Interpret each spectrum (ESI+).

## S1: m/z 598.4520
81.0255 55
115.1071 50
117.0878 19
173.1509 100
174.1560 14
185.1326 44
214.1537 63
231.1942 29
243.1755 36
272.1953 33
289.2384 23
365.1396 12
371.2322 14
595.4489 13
Ion formula probably C30H64NO10+. A better scan would help confirm this. Much of the strong signal is not assigned to this ion. It comes off at 377 s.

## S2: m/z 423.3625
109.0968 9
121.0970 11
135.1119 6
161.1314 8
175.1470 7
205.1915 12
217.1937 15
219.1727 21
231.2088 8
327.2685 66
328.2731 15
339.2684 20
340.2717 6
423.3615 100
Ion C30H47O+, likely [M+H]+ of C30H46O; structure open. It comes off at 358 s.
Fragment ions: 161.1314 C12H17+ | 175.1470 C13H19+ | 217.1937 C16H25+ | 219.1727 C15H23O+ | 231.2088 C17H27+ (loss of C13H20O) | 327.2685 C23H35O+ (loss of C7H12) | 339.2684 C24H35O+ (loss of C6H12) | 423.3615 C30H47O+ (precursor)

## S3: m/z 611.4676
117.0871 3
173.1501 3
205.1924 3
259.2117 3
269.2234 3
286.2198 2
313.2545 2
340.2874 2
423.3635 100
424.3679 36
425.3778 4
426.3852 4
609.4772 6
Ion C39H63O5+, likely [M+H]+ of C39H62O5; structure open. Class: Prenol lipids. A better scan would help confirm this. It comes off at 373 s.
Fragment ions: 423.3635 C30H47O+ (loss of C9H16O4)

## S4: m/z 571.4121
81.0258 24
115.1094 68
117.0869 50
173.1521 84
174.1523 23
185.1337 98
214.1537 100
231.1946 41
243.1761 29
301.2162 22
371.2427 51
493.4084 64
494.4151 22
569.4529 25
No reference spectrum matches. Formula: undetermined. It comes off at 366 s.

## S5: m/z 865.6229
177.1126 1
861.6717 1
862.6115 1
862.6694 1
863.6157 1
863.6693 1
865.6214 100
Ion formula probably C44H90NaO14+. Another ion of the same compound would help confirm this. It comes off at 357 s.

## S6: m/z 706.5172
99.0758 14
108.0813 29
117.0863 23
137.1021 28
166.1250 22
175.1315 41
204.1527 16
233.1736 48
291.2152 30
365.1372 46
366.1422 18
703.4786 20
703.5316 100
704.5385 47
Ion formula probably C41H73NO6P+. Another ion of the same compound would help confirm this. It comes off at 358 s.

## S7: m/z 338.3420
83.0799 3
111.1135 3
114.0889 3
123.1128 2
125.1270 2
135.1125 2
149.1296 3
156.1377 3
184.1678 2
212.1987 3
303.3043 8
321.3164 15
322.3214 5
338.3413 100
Ion C22H44NO+, likely [M+H]+ of C22H43NO; structure open. A better scan would help confirm this. It comes off at 356 s.
Fragment ions: 156.1377 C9H18NO+ (loss of C13H26) | 184.1678 C11H22NO+ (loss of C11H22) | 212.1987 C13H26NO+ (loss of C9H18) | 303.3043 C22H39+ (loss of H2O + NH3) | 321.3164 C22H41O+ (loss of NH3) | 338.3413 C22H44NO+ (precursor)

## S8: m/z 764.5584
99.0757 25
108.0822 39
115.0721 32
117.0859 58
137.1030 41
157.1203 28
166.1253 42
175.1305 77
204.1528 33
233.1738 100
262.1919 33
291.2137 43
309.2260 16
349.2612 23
Probably HexCer 36:2;O3, C42H79NO9, as [M+Na]+. Another ion of the same compound would help confirm this. It comes off at 373 s.
Fragment ions: 157.1203 C9H17O2+ | 175.1305 C9H19O3+ | 233.1738 C12H25O4+ | 291.2137 C15H31O5+ | 309.2260 C15H33O6+

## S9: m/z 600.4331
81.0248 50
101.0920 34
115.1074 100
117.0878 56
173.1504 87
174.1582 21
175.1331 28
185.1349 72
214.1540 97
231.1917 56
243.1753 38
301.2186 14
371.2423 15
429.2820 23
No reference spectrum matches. Formula: undetermined. Small ions: 174.1582 C8H20N3O+. It comes off at 376 s.

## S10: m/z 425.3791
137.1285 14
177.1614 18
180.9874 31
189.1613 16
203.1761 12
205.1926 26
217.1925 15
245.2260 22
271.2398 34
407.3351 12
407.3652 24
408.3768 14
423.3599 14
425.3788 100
The ion is C30H49O+. It comes off at 351 s.

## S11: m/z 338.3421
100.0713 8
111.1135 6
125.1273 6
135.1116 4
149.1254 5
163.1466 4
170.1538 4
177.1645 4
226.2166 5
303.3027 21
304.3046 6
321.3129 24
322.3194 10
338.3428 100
Probably FA 22:1 amide, C22H43NO, as [M+H]+. It comes off at 355 s.
Fragment ions: 163.1466 C12H19+ (loss of C10H25NO) | 170.1538 C10H20NO+ (loss of C12H24) | 177.1645 C13H21+ (loss of C9H23NO) | 226.2166 C14H28NO+ (loss of C8H16) | 303.3027 C22H39+ (loss of H2O + NH3) | 321.3129 C22H41O+ (loss of NH3) | 338.3428 C22H44NO+ (precursor)

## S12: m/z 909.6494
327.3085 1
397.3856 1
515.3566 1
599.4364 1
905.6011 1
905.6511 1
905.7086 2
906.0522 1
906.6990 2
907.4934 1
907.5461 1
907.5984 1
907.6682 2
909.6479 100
Ion formula probably C46H94NaO15+. Another ion of the same compound would help confirm this. It comes off at 358 s.

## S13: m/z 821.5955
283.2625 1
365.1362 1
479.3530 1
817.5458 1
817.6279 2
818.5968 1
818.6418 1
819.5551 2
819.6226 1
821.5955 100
Ion formula probably C42H86NaO13+. Another ion of the same compound would help confirm this. It comes off at 359 s.

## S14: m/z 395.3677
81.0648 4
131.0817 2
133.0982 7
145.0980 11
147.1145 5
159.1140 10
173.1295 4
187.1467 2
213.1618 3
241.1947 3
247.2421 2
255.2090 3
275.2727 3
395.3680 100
Ion formula probably C29H47+. A better scan would help confirm this. It comes off at 360 s.

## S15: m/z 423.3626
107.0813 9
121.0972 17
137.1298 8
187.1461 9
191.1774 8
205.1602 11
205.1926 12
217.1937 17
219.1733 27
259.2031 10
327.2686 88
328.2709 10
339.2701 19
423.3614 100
Ion C30H47O+, likely [M+H]+ of C30H46O; structure open. It comes off at 360 s.
Fragment ions: 187.1461 C14H19+ | 191.1774 C14H23+ | 205.1926 C15H25+ | 217.1937 C16H25+ | 219.1733 C15H23O+ | 259.2031 C18H27O+ (loss of C12H20) | 327.2686 C23H35O+ (loss of C7H12) | 339.2701 C24H35O+ (loss of C6H12) | 423.3614 C30H47O+ (precursor)

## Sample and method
Source: Homo sapiens
Mass spectrometer: maXis
Run details: clinical group: healthy; material: skin
Project: DrugMetabolism
Accession: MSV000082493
